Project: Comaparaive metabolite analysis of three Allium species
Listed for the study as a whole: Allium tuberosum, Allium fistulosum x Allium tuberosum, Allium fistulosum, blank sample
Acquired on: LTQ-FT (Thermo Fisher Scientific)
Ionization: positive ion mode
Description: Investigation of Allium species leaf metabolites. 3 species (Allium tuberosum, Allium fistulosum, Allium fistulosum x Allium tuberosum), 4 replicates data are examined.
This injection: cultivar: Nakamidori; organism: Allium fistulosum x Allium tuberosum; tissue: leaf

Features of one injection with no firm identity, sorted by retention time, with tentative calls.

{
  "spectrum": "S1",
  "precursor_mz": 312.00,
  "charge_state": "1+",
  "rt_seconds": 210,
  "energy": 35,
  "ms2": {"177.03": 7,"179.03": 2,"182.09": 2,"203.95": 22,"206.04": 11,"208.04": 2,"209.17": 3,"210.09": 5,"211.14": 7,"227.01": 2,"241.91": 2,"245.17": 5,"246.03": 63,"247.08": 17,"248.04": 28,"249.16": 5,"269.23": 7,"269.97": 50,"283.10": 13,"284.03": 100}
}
Reads as inorganic or metal-containing ion. A better scan would help confirm this.

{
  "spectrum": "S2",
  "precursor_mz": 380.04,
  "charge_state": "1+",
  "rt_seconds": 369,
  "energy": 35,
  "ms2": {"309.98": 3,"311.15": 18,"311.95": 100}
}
Reads as inorganic or metal-containing ion.

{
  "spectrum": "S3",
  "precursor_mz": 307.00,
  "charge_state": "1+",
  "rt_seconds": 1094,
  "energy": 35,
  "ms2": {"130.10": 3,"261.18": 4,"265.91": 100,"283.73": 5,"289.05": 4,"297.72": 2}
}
Reads as inorganic or metal-containing ion.

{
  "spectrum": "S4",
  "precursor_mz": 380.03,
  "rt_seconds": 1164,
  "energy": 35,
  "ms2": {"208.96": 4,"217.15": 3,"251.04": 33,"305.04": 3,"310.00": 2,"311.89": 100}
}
Reads as inorganic or metal-containing ion. A better scan would help confirm this.

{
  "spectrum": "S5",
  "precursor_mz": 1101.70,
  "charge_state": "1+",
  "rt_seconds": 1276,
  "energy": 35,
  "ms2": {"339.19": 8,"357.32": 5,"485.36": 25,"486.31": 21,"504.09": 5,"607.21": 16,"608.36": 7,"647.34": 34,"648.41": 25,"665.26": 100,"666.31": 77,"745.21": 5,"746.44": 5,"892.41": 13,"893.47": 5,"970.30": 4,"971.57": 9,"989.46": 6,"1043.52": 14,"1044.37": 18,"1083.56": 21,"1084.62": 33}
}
Tentatively Aureobasidin A, CCC(C)C1NC(=O)C2CCCN2C(=O)C(Cc2ccccc2)N(C)C(=O)C(Cc2ccccc2)NC(=O)C(C(C)C)N(C)C(=O)C(C(C)CC)OC(=O)C(C(C)(C)O)N(C)C(=O)C(CC(C)C)NC(=O)C(C(C)C)N(C)C1=O or a related isomer (C60H92N8O11, [M+H]+).

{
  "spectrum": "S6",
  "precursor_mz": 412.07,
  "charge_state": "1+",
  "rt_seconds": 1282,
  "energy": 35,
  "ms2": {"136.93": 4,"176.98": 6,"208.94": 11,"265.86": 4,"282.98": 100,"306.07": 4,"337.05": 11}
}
Reads as inorganic or metal-containing ion.

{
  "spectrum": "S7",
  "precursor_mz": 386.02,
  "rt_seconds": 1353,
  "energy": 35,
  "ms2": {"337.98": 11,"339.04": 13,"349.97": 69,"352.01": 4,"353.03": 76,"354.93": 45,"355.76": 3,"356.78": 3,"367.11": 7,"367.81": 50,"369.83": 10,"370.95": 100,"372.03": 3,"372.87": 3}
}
Reads as inorganic or metal-containing ion.

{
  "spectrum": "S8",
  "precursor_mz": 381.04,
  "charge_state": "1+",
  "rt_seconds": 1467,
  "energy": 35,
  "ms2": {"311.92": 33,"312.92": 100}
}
Reads as inorganic or metal-containing ion.

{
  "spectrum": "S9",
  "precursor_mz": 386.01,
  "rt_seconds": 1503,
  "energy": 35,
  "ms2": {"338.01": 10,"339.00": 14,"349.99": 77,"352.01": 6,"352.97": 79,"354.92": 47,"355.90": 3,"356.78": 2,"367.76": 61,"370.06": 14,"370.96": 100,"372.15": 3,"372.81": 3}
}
Reads as inorganic or metal-containing ion.

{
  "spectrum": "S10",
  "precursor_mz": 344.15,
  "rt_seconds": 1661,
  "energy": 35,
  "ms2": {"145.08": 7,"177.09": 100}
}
Best ion formula, uncertain: C19H22NO5+.

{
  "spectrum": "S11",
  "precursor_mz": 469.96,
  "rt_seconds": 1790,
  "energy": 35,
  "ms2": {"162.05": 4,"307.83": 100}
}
Reads as inorganic or metal-containing ion.

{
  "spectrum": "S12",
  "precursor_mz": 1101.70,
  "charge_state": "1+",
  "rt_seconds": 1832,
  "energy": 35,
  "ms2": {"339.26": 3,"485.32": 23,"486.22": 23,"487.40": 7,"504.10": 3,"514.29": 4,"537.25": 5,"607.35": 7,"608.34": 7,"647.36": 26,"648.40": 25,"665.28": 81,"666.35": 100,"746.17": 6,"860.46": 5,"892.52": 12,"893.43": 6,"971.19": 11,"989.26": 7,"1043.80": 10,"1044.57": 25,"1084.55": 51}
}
Tentatively Aureobasidin A, CCC(C)C1NC(=O)C2CCCN2C(=O)C(Cc2ccccc2)N(C)C(=O)C(Cc2ccccc2)NC(=O)C(C(C)C)N(C)C(=O)C(C(C)CC)OC(=O)C(C(C)(C)O)N(C)C(=O)C(CC(C)C)NC(=O)C(C(C)C)N(C)C1=O or a related isomer (C60H92N8O11, [M+H]+).
Structure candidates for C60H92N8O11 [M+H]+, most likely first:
- Aureobasidin A, CCC(C)C1NC(=O)C2CCCN2C(=O)C(Cc2ccccc2)N(C)C(=O)C(Cc2ccccc2)NC(=O)C(C(C)C)N(C)C(=O)C(C(C)CC)OC(=O)C(C(C)(C)O)N(C)C(=O)C(CC(C)C)NC(=O)C(C(C)C)N(C)C1=O 0.56
- something else 0.44

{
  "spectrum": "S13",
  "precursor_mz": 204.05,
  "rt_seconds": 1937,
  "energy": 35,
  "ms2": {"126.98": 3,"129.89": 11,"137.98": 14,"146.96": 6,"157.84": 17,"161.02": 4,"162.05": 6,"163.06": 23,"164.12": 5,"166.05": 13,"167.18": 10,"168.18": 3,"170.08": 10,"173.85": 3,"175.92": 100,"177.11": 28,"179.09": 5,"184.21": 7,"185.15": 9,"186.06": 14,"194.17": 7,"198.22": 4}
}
Best ion formula, uncertain: C8H14NOS2+. This ion alone may not settle the call.

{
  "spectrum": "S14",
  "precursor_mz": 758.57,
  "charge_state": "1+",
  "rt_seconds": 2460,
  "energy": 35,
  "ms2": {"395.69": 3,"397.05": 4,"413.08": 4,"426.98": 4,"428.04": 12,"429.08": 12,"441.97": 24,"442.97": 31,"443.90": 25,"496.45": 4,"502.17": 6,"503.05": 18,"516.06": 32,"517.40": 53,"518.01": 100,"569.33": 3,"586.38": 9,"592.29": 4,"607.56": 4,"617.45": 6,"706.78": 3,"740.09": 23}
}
Best ion formula, uncertain: C42H81NO8P+.

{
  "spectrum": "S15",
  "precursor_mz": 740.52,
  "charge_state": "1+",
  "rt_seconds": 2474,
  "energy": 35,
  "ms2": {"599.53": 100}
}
Best ion formula, uncertain: C41H75NO8P+. A better scan would help confirm this.
